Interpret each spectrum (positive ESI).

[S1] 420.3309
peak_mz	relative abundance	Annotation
69.0704	4	C5H9+
75.0266	5
83.0860	12	C6H11+
89.0601	11
93.0701	11	C7H9+
95.0858	13	C7H11+
107.0857	22	C8H11+
109.1012	11	C8H13+
121.1012	22	C9H13+
135.1166	100	C10H15+
136.1198	9
149.0449	6	C5H9O5+
149.1322	14	C11H17+
153.1274	6	C10H17O+
167.0557	4	C5H11O6+
171.1379	5	C10H19O2+
191.1798	6	C14H23+
195.1221	12	C8H19O5+
-> Ion C22H46NO6+, likely [M+NH4]+ of C22H42O6; structure open. Retention time: 8.9 min.

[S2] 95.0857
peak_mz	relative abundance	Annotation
54.0027	5
67.0548	76	C5H7+ (C2H4 lost)
90.0197	5
93.0704	7
95.0857	100	precursor
-> Best ion formula, uncertain: C7H11+. Retention time: 9.0 min.

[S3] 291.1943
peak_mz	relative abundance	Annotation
81.0703	25	C6H9+
85.0652	5	C5H9O+
95.0859	23	C7H11+
105.0701	8	C8H9+
107.0856	5	C8H11+
131.0858	6	C10H11+
133.1011	16	C10H13+
147.1167	7	C11H15+
197.1325	15	C15H17+ (C3H10O3 lost)
199.1112	100
227.1432	8	C16H19O+ (C2H8O2 lost)
227.1787	33	C17H23+ (CH2O2 + H2O lost)
239.1439	23	C17H19O+ (CH8O2 lost)
245.1893	9	C17H25O+ (CH2O2 lost)
249.2319	5
257.1535	53	C17H21O2+ (CH6O lost)
273.1532	6
273.1842	19	C18H25O2+ (H2O lost)
-> Ion formula C18H27O3+; adduct and structure open. Retention time: 9.1 min.

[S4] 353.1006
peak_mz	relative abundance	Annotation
89.0601	16	C4H9O2+
93.0701	15	C7H9+
95.0858	14
109.1015	13
135.0437	100	C8H7O2+
160.0512	20	C10H8O2+•
161.0595	16	C10H9O2+
175.0386	30	C10H7O3+
201.1629	54
203.0695	32	C12H11O3+
247.0756	14	C17H11O2+
253.1949	29
271.2046	48
275.0708	13	C18H11O3+ (C2H6O3 lost)
277.0851	30	C18H13O3+ (C2H4O3 lost)
305.0801	36	C19H13O4+ (CH4O2 lost)
317.0789	29	C20H13O4+ (2 H2O lost)
317.2102	17
-> [M+H]+ of C20H16O6; probably Savinin, O=C1OCC(Cc2ccc3c(c2)OCO3)C1=Cc1ccc2c(c1)OCO2 or a near isomer. Retention time: 9.2 min.
Ranked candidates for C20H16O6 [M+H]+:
15% Savinin, O=C1OCC(Cc2ccc3c(c2)OCO3)C1=Cc1ccc2c(c1)OCO2
6% O=C1OCC(Cc2ccc3c(c2)OCO3)C1=Cc1cccc2c1OCO2
79% none of these

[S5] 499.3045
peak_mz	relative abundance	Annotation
81.0702	4
121.1019	3
138.0781	3
145.0656	3
148.8103	4
167.1064	8	C10H15O2+
182.8427	3
187.1112	100	C13H15O+
232.1578	4
269.1890	17	C19H25O+
313.1764	5
315.1940	38	C18H25N3O2+•
377.1434	4
463.3970	6
-> Best ion formula, uncertain: C31H39N4O2+. Another ion of the same compound would help confirm this. Retention time: 10.2 min.

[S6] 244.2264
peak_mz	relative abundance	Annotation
57.0706	10	C4H9+
59.0497	15	C3H7O+
67.0546	6	C5H7+
69.0703	15	C5H9+
81.0703	7	C6H9+
83.0858	15	C6H11+
93.0701	19	C7H9+
95.0857	94	C7H11+
97.0648	24	C6H9O+
107.0857	31	C8H11+
109.1012	54	C8H13+
111.0806	7	C7H11O+
121.1009	22	C9H13+
125.0959	13	C8H13O+
135.1164	100
141.0906	16
149.1325	12	C11H17+ (C3H13NO2 lost)
153.1267	40
-> Ion C14H30NO2+, likely [M+NH4]+ of C14H26O2; structure open. Retention time: 9.0 min.

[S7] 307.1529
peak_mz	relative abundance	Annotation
75.0265	12
77.0234	11	C2H5O3+
85.0650	12	C5H9O+
89.0603	11
95.0338	13	C2H7O4+
95.0855	15	C7H11+
113.9347	11
113.9639	17
159.0803	70	C11H11O+
165.1263	11	C11H17O+
187.1119	44	C13H15O+
187.9225	14
215.1069	63	C14H15O2+ (C3H8O3 lost)
219.1010	96	C13H15O3+ (C4H8O2 lost)
229.1582	22	C16H21O+ (CH2O4 lost)
247.1322	100	C15H19O3+ (C2H4O2 lost)
288.2183	75
289.2213	17
-> Ion C17H23O5+, likely [M+H]+ of C17H22O5; structure open. Retention time: 9.5 min.
Ranked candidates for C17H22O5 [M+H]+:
13% CCCCCC1OC(=O)c2ccc(OC)cc2C1OC(C)=O
7% COC(=O)C=CC(c1cc(C)ccc1OC)C(C)OC(C)=O
4% COC(=O)C=CC(c1ccc(OC)c(C)c1)C(C)OC(C)=O
76% none of these

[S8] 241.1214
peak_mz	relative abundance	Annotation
59.0498	12	C3H7O+
72.9182	7
91.0543	8	C7H7+
95.0852	5	C7H11+
103.0756	23	C5H11O2+
105.0338	10	C7H5O+
106.0371	7
108.9745	5
111.0442	8	C6H7O2+
113.9345	7
117.0698	44	C9H9+
129.0703	6	C10H9+
142.1178	5
143.0854	7	C11H11+ (C5H6O2 lost)
149.0231	5
197.8361	6
226.0991	9	C15H14O2+•
241.1219	100	precursor
-> Best ion formula, uncertain: C16H17O2+. The call may need more than this one scan. Retention time: 10.0 min.

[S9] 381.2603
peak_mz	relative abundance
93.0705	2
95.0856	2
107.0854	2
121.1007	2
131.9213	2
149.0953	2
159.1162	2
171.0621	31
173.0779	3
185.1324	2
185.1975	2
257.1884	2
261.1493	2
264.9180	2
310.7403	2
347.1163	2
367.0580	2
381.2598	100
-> Low-mass fragments fit 159.1162 C12H15+, 121.1007 C9H13+, 107.0854 C8H11+, 95.0856 C7H11+, 93.0705 C7H9+. Retention time: 9.0 min.

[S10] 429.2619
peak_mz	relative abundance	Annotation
64.0042	5
85.9919	6
90.0247	6
95.0859	7	C7H11+
105.1016	6
114.0913	15
123.1169	28	C9H15+
127.0389	100	C6H7O3+
149.1318	9	C11H17+
187.1112	7	C13H15O+
233.2597	8
303.2313	11	C20H31O2+
310.7214	7
315.2302	9	C21H31O2+
-> Best ion formula, uncertain: C26H37O5+. Retention time: 10.0 min.

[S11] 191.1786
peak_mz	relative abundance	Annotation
57.0705	7	C4H9+
59.0498	28
69.0704	7	C5H9+
83.0859	18	C6H11+
91.0545	6	C7H7+
93.0702	14	C7H9+ (C7H14 lost)
95.0858	6	C7H11+ (C7H12 lost)
105.0701	8	C8H9+ (C6H14 lost)
107.0855	34	C8H11+ (C6H12 lost)
119.0491	13
119.0854	13	C9H11+ (C5H12 lost)
121.1011	26	C9H13+ (C5H10 lost)
133.1011	6	C10H13+ (C4H10 lost)
135.1166	100	C10H15+ (C4H8 lost)
149.0230	12
149.1324	12	C11H17+ (C3H6 lost)
150.0264	53
191.1791	28	precursor
-> Best ion formula, uncertain: C14H23+. A better scan would help confirm this. Retention time: 9.0 min.

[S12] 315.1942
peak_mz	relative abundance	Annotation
91.0545	100	C7H7+
92.0579	57
95.0858	36	C7H11+
107.0856	28	C8H11+
109.1013	41	C8H13+
147.0799	92	C10H11O+
149.0231	43	C8H5O3+
153.0182	32
187.1107	69	C13H15O+
199.0760	38	C13H11O2+
206.9412	30
227.0691	74
227.1433	37	C16H19O+ (C4H8O2 lost)
251.1799	41	C19H23+ (CH2O2 + H2O lost)
255.0647	37
269.1889	83	C19H25O+ (CH2O2 lost)
297.1846	43	C20H25O2+ (H2O lost)
315.1940	84	precursor
-> [M+H]+ of C20H26O3; probably CC(C)c1ccc2c(c1)C(=O)CC1C(C)(C(=O)O)CCCC21C or a near isomer. Retention time: 9.2 min.
Ranked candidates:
43% CC(C)c1ccc2c(c1)C(=O)CC1C(C)(C(=O)O)CCCC21C as [M+H]+
4% CC(C)(O)c1ccc2c(c1)C(O)CC1C(C)(C(=O)O)CCCC21C as [M+H-H2O]+
4% CC(C)c1ccc2c(c1)C(OO)CC1C(C)(C(=O)O)CCCC21C as [M+H-H2O]+
49% none of these

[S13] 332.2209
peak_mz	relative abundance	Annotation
91.0545	5	C7H7+
121.1012	7	C9H13+
187.1113	68	C13H15O+
188.1148	8
254.1984	6
269.1899	13	C19H25O+ (CH5NO2 lost)
315.1939	100	C20H27O3+ (NH3 lost)
316.1980	18
-> [M+NH4]+ of C20H26O3; best candidate, uncertain: CC(C)c1ccc2c(c1)C(=O)CC1C(C)(C(=O)O)CCCC21C. Retention time: 9.9 min.
Ranked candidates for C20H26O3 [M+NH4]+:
57% CC(C)c1ccc2c(c1)C(=O)CC1C(C)(C(=O)O)CCCC21C
8% CC(C)c1ccc2c(c1)C(=O)CC1C(C)(OC=O)CCCC21C
6% CC(C)c1cc2c(cc1O)C1(C)CCCC3(C)C(=O)OC(C2)C31
5% CC(C)c1ccc2c(c1)CC(=O)C1C(C)(C(=O)O)CCCC21C
5% CC(C)c1ccc2c(c1)C(=O)CC1(C)C(C(=O)O)CCCC21C
19% none of these

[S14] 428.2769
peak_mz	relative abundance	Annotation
114.0913	100
115.0946	5
187.1112	5	C13H15O+
315.1928	8	C13H32O6P+
324.3244	30
325.3285	12
-> Ion formula C19H43NO7P+; adduct and structure open. Likely class: Glycerophospholipids. A better scan would help confirm this. Retention time: 9.6 min.

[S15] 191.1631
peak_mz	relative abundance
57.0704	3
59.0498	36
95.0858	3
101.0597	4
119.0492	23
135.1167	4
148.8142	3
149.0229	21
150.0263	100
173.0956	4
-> Best ion formula, uncertain: C10H23O3+. Much of the strong signal is not assigned to this ion. Retention time: 10.0 min.

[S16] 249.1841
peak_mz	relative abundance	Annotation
57.0704	6	C4H9+ from *C(C)(C)C
118.0774	6
137.0594	7	C8H9O2+
161.0958	14	C11H13O+ (C5H12O lost)
193.1219	91	C12H17O2+ from *c1cc(C(C)=O)cc(C(C)(C)C)c1O
194.1250	6
249.1842	100	precursor
-> [M+H]+ of C16H24O2, probably 3',5'-Bis(tert-butyl)-4'-hydroxyacetophenone, CC(=O)c1cc(C(C)(C)C)c(O)c(C(C)(C)C)c1. Retention time: 9.8 min.
Ranked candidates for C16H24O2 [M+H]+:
83% 3',5'-Bis(tert-butyl)-4'-hydroxyacetophenone, CC(=O)c1cc(C(C)(C)C)c(O)c(C(C)(C)C)c1
4% 1-(3,5-dibutyl-4-hydroxyphenyl)ethanone, CCCCc1cc(C(C)=O)cc(CCCC)c1O
13% none of these

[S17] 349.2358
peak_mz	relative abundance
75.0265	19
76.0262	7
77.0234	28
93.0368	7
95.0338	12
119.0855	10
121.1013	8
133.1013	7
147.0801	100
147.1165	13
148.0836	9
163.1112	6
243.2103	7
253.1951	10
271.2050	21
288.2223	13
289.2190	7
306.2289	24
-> Low-mass fragments fit 147.1165 C11H15+, 133.1013 C10H13+, 121.1013 C9H13+, 119.0855 C9H11+, 77.0234 C2H5O3+. Formula candidates: C21H33O4+ (score 0.25, explains 67%). Retention time: 9.6 min.

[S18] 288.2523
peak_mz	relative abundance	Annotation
69.0705	16	C5H9+
83.0860	15	C6H11+
93.0702	15	C7H9+
95.0858	74	C7H11+
97.0651	16	C6H9O+
106.0865	14
107.0856	28	C8H11+
109.1013	47	C8H13+
119.0855	15	C9H11+
121.1012	23	C9H13+
125.0959	12	C8H13O+
131.0855	21	C10H11+
133.1010	29	C10H13+
135.1166	100	C10H15+
145.1006	13	C11H13+
153.1270	36	C10H17O+
195.1156	13
243.1378	12
-> Ion C16H34NO3+, likely [M+NH4]+ of C16H30O3; structure open. Retention time: 9.1 min.
Ranked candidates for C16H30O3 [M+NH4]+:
17% 7-(2-hydroxyethoxy)-2,4,7,9-tetramethyldec-5-yn-4-ol, CC(C)CC(C)(O)C#CC(C)(CC(C)C)OCCO
83% none of these

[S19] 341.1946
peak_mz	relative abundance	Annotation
71.0860	78	C5H11+
89.0599	66	C4H9O2+
93.0701	22	C7H9+
95.0858	23	C7H11+
99.0806	25	C6H11O+
107.0857	41	C8H11+
109.1012	19	C8H13+
133.0856	21	C6H13O3+
133.1013	32	C10H13+
135.1163	34	C10H15+
151.1116	25	C10H15O+
153.0905	59	C9H13O2+
171.1169	22	C13H15+
179.1062	100	C11H15O2+
249.1851	28	C16H25O2+ (C2H4O4 lost)
253.1953	19
277.1789	41	C17H25O3+ (CH2O2 + H2O lost)
322.2481	21
-> Best ion formula, uncertain: C18H29O6+. A better scan would help confirm this. Retention time: 9.1 min.

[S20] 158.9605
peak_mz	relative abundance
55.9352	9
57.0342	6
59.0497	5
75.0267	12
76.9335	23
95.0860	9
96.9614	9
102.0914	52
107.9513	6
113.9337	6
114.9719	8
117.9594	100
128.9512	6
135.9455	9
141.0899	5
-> Likely inorganic or metal-containing ion. Retention time: 9.8 min.

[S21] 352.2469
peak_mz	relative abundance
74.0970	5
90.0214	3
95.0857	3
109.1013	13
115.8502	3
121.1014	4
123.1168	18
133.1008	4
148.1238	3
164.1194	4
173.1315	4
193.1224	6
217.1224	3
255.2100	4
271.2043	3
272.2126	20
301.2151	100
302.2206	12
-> Best ion formula, uncertain: C20H34NO4+. Retention time: 9.8 min.

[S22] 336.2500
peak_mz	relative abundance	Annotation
109.1012	15	C8H13+
133.1007	19	C10H13+
135.1168	18	C10H15+
147.1164	22	C11H15+
159.1163	55	C12H15+
173.1319	46	C13H17+
199.1472	12
209.1318	33
213.1635	19
223.1475	18	C17H19+
255.2098	100	C19H27+ (CH7NO3 lost)
256.2132	18
265.1942	71	C20H25+ (H9NO3 lost)
266.1978	11
273.2204	13	C19H29O+ (CH5NO2 lost)
283.2047	32	C20H27O+ (2 H2O + NH3 lost)
301.2150	61	C20H29O2+ (H2O + NH3 lost)
302.2178	10
-> Best ion formula, uncertain: C20H34NO3+. Another ion of the same compound would help confirm this. Retention time: 9.6 min.

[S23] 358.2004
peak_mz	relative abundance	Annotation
75.0266	4
95.0856	7	C7H11+
107.0857	3
109.1015	3
133.1011	3
135.0802	14	C9H11O+
161.0957	26	C11H13O+
191.1064	100	C12H15O2+
192.1096	9
215.1433	3
253.1946	14	C19H25+
271.2053	9	C19H27O+ (C2HNO3 lost)
317.2098	52
318.2117	4
-> [M+NH4]+ of C21H24O4; best candidate, uncertain: Bisphenol A diglycidyl ether, CC(C)(c1ccc(OCC2CO2)cc1)c1ccc(OCC2CO2)cc1. Likely class: Benzene and substituted derivatives. Retention time: 9.4 min.
Ranked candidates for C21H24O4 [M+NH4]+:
53% Bisphenol A diglycidyl ether, CC(C)(c1ccc(OCC2CO2)cc1)c1ccc(OCC2CO2)cc1
4% CC(C)(c1ccc(OCC2CO2)cc1)c1ccc(OC2COC2)cc1
43% none of these

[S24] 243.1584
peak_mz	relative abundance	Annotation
81.0702	27	C6H9+
93.0703	12	C7H9+
95.0859	26	C7H11+
107.0856	10	C8H11+
109.0649	34	C7H9O+
109.1014	27	C8H13+
113.0600	6	C6H9O2+
121.1013	8	C9H13+
127.0752	11	C7H11O2+
135.1166	25	C10H15+
137.0594	100
141.0908	11	C8H13O2+
153.1270	6	C10H17O+ (C3H6O3 lost)
155.0704	20	C8H11O3+ (C5H12O lost)
160.0766	6
225.0942	8
225.1261	7
226.0816	10
-> Ion C13H23O4+, likely [M+H]+ of C13H22O4; structure open. Retention time: 9.0 min.

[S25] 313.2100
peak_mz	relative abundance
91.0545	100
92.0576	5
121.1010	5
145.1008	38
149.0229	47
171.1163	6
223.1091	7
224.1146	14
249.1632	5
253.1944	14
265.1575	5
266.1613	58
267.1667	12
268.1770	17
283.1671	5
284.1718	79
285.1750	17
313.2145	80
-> Low-mass fragments fit 91.0545 C7H7+. Possible markers: 91.0545 (benzyl or tropylium). Formula candidates: C16H29N2O4+ (score 0.14, explains 74%). Retention time: 9.7 min.

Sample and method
The study covers: Bacteria, Fungi
MS platform: Q Exactive Plus
Study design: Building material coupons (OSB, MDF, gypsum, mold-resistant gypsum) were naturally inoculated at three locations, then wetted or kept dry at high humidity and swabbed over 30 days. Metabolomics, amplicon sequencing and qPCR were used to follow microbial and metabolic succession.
Material: building material coupon swab
Setting: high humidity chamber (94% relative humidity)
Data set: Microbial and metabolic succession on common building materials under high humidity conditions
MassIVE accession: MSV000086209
